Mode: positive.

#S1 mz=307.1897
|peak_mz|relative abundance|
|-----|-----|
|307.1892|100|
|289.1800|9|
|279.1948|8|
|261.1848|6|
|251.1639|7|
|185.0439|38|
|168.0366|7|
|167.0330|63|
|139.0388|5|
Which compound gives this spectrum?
Ion C18H27O4+, likely [M+H]+ of C18H26O4; structure open. (p = 0.78). RT = 12.7 min.
Fragment ions: 307.1892 precursor | 279.1948 C17H27O3+ loss of CO | 251.1639 C15H23O3+ loss of C3H4O | 167.0330 C8H7O4+ loss of C10H20 | 139.0388 C7H7O3+ loss of C11H20O
Candidates for C18H26O4 [M+H]+, with the chance of each: 1-(2-hydroxy-5-propanoylfuran-3-yl)-2-methyldec-2-en-1-one, CCCCCCCC=C(C)C(=O)c1cc(C(=O)CC)oc1O (19%) | Iso-malleicyprol, CCCCCCCC=C(C)C(=O)c1cc(C2(O)CC2)oc1O (17%) | none of these (64%)

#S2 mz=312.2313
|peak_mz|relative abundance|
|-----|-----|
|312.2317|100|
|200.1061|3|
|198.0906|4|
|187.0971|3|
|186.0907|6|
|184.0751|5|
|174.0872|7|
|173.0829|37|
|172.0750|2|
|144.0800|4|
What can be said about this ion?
Tentatively CCCCCCCCC=CCc1[nH]c2ccccc2c(=O)c1C or a related isomer (C21H29NO, [M+H]+). (p = 0.56). RT = 12.6 min.
Fragment ions: 312.2317 precursor | 200.1061 C13H14NO+ loss of C8H16 | 198.0906 C13H12NO+ loss of C8H18 | 186.0907 C12H12NO+ loss of C9H18 | 184.0751 C12H10NO+ loss of C9H20 | 173.0829 C11H11NO+• | 172.0750 C11H10NO+ loss of C10H20 | 144.0800 C10H10N+ loss of C11H20O
Candidates for C21H29NO [M+H]+, with the chance of each: CCCCCCCCC=CCc1[nH]c2ccccc2c(=O)c1C (56%) | CCCCCCCC=CCCc1cc(=O)c2ccccc2n1C (in silico) (4%) | none of these (40%)

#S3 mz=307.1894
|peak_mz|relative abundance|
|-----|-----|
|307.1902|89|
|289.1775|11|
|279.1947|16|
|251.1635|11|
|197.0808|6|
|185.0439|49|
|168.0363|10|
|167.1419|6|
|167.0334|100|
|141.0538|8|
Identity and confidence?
Ion formula probably C18H27O4+. (p = 0.60). RT = 12.5 min.
Fragment ions: 307.1902 precursor | 289.1775 C18H25O3+ loss of H2O | 279.1947 C17H27O3+ loss of CO | 251.1635 C15H23O3+ loss of C3H4O | 197.0808 C10H13O4+ loss of C8H14 | 167.1419 C11H19O+ loss of C7H8O3 | 167.0334 C8H7O4+ loss of C10H20 | 141.0538 C7H9O3+ loss of C11H18O
Candidates for C18H26O4 [M+H]+, with the chance of each: Iso-malleicyprol, CCCCCCCC=C(C)C(=O)c1cc(C2(O)CC2)oc1O (13%) | 1-(2-hydroxy-5-propanoylfuran-3-yl)-2-methyldec-2-en-1-one, CCCCCCCC=C(C)C(=O)c1cc(C(=O)CC)oc1O (12%) | none of these (75%)

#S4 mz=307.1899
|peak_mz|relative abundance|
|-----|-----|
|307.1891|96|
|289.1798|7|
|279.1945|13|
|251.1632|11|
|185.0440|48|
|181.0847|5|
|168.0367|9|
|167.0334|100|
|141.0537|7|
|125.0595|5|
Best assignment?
Ion C18H27O4+, likely [M+H]+ of C18H26O4; structure open. (p = 0.79). RT = 12.5 min.
Fragment ions: 307.1891 precursor | 279.1945 C17H27O3+ loss of CO | 251.1632 C15H23O3+ loss of C3H4O | 181.0847 C10H13O3+ loss of C8H14O | 167.0334 C8H7O4+ loss of C10H20 | 141.0537 C7H9O3+ loss of C11H18O | 125.0595 C7H9O2+ loss of C11H18O2
Candidates for C18H26O4 [M+H]+, with the chance of each: 1-(2-hydroxy-5-propanoylfuran-3-yl)-2-methyldec-2-en-1-one, CCCCCCCC=C(C)C(=O)c1cc(C(=O)CC)oc1O (20%) | Iso-malleicyprol, CCCCCCCC=C(C)C(=O)c1cc(C2(O)CC2)oc1O (17%) | none of these (63%)

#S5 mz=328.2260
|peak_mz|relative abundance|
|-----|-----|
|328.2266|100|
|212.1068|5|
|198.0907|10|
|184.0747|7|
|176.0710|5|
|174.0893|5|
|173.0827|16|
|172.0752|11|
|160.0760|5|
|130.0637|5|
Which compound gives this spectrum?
Ranked ion formulas (unconfirmed): C21H30NO2+ 0.83. Top candidate: [M+H]+ of C21H29NO2. Under C21H30NO2+: fragment formulas: 212.1068 C14H14NO+, 198.0907 C13H12NO+, 184.0747 C12H10NO+, 172.0752 C11H10NO+, 130.0637 C9H8N+. RT = 12.7 min

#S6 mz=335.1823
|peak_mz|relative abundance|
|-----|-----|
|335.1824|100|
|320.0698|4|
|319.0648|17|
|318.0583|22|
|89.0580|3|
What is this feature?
Ion formula probably C17H28NaO5+. This ion alone may not settle the call. RT = 11.6 min

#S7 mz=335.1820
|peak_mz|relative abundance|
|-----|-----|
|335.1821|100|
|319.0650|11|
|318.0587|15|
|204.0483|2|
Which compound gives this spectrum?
Ion formula probably C17H28NaO5+. This ion alone may not settle the call. RT = 11.6 min

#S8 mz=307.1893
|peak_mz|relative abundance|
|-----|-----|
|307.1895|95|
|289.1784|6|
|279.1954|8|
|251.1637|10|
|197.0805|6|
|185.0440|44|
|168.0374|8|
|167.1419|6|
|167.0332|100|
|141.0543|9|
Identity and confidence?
Ion C18H27O4+, likely [M+H]+ of C18H26O4; structure open. (p = 0.79). RT = 12.3 min.
Fragment ions: 307.1895 precursor | 289.1784 C18H25O3+ loss of H2O | 251.1637 C15H23O3+ loss of C3H4O | 197.0805 C10H13O4+ loss of C8H14 | 167.1419 C11H19O+ loss of C7H8O3 | 167.0332 C8H7O4+ loss of C10H20 | 141.0543 C7H9O3+ loss of C11H18O
Candidates for C18H26O4 [M+H]+, with the chance of each: 1-(2-hydroxy-5-propanoylfuran-3-yl)-2-methyldec-2-en-1-one, CCCCCCCC=C(C)C(=O)c1cc(C(=O)CC)oc1O (20%) | Iso-malleicyprol, CCCCCCCC=C(C)C(=O)c1cc(C2(O)CC2)oc1O (17%) | none of these (63%)

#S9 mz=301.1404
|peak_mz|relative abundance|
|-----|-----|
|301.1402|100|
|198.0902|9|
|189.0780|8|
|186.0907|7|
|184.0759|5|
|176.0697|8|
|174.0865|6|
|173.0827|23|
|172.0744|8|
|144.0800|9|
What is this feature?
Probably not a sample metabolite as such: calcium adduct ion, CaC10H26N2O4Na+. (p = 0.57). RT = 12.5 min

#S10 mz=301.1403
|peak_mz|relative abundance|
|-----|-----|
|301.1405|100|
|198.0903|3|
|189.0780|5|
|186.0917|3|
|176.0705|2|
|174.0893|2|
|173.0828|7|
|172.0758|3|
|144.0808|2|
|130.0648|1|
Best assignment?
Probably not a sample metabolite as such: calcium adduct ion, CaC10H26N2O4Na+. (p = 0.57). RT = 12.5 min

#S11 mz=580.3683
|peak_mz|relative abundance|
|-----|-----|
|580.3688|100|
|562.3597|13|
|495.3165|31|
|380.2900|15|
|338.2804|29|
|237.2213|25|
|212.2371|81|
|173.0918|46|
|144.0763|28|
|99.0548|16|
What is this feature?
By mass alone: 173.0918 C7H13N2O3+, 144.0763 C5H10N3O2+, 99.0548 C4H7N2O+. RT = 11.7 min

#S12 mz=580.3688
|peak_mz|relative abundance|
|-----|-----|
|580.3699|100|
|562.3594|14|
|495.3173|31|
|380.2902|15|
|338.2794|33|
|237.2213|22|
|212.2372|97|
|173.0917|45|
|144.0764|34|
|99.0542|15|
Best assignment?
By mass alone: 173.0917 C7H13N2O3+, 99.0542 C4H7N2O+. RT = 11.6 min

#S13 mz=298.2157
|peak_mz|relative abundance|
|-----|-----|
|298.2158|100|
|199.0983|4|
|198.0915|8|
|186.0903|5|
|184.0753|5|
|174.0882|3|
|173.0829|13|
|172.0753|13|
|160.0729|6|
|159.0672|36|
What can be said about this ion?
Tentatively CCCCCCCCC=CCc1cc(=O)c2ccccc2[nH]1 or a related isomer (C20H27NO, [M+H]+). Class: Quinolines and derivatives. (p = 0.52). RT = 11.7 min.
Fragment ions: 298.2158 precursor | 199.0983 C13H13NO+• | 186.0903 C12H12NO+ loss of C8H16 | 184.0753 C12H10NO+ loss of C8H18 | 173.0829 C11H11NO+• | 172.0753 C11H10NO+ loss of C9H18 | 159.0672 C10H9NO+•
Candidates for C20H27NO [M+H]+, with the chance of each: CCCCCCCCC=CCc1cc(=O)c2ccccc2[nH]1 (52%) | 2-[(E)-dec-1-enyl]-1-methylquinolin-4-one, CCCCCCCCC=Cc1cc(=O)c2ccccc2n1C (6%) | 2-octyl-1-prop-1-enylquinolin-4-one, CC=Cn1c(CCCCCCCC)cc(=O)c2ccccc21 (4%) | none of these (38%)

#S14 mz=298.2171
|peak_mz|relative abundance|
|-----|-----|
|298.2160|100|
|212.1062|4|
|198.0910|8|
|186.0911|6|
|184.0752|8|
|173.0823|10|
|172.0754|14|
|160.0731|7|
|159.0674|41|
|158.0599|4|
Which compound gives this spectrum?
Tentatively CCCCCCCCC=CCc1cc(=O)c2ccccc2[nH]1 or a related isomer (C20H27NO, [M+H]+). Class: Quinolines and derivatives. (p = 0.52). RT = 11.7 min.
Fragment ions: 298.2160 precursor | 212.1062 C14H14NO+ loss of C6H14 | 198.0910 C13H12NO+ loss of C7H16 | 186.0911 C12H12NO+ loss of C8H16 | 184.0752 C12H10NO+ loss of C8H18 | 173.0823 C11H11NO+• | 172.0754 C11H10NO+ loss of C9H18 | 159.0674 C10H9NO+• | 158.0599 C10H8NO+ loss of C10H20
Candidates for C20H27NO [M+H]+, with the chance of each: CCCCCCCCC=CCc1cc(=O)c2ccccc2[nH]1 (52%) | 2-[(E)-dec-1-enyl]-1-methylquinolin-4-one, CCCCCCCCC=Cc1cc(=O)c2ccccc2n1C (6%) | 2-octyl-1-prop-1-enylquinolin-4-one, CC=Cn1c(CCCCCCCC)cc(=O)c2ccccc21 (4%) | none of these (38%)

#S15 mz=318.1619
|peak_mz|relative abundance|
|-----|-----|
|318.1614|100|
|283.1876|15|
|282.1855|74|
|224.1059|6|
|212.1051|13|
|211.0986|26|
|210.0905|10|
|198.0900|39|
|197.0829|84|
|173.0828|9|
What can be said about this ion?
Losses from the precursor: HCl to 282.1855. RT = 11.9 min

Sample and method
Organism: Burkholderia thailandensis
MS platform: impact II
This injection: material: bacterial culture extract; extract: ethyl acetate (100%)
Tags: microbeMAAST, Burkholderia, Virbrio
Accession: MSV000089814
